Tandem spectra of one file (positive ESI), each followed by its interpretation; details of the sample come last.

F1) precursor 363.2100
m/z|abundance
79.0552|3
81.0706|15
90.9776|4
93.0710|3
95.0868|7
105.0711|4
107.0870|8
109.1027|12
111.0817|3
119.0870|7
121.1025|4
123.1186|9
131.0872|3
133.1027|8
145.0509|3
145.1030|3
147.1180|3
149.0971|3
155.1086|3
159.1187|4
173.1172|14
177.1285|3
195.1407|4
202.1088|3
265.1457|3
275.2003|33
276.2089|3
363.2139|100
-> Small ions: 149.0971 C10H13O+, 147.1180 C11H15+, 81.0706 C6H9+, 79.0552 C6H7+. Elutes at 4.6 min.

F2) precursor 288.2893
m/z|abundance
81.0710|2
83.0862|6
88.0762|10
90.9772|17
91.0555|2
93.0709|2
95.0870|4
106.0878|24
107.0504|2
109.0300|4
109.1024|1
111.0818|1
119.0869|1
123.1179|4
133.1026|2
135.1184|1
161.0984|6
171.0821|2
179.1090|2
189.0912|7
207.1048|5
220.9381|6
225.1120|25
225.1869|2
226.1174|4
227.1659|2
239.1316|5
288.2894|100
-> Ion formula C17H38NO2+; adduct and structure open. A better scan would help confirm this. Elutes at 4.6 min.

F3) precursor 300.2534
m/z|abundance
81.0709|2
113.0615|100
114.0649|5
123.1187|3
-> Tentative composition C17H34NO3+. The call may need more than this one scan. Much of the strong signal is not assigned to this ion. Elutes at 4.6 min.

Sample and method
Organism: Zea mays
MS platform: Q-Exactive
Health: healthy
Method: Q-Exactive LC-MS/MS
Title: 3D-Maize I
Accession: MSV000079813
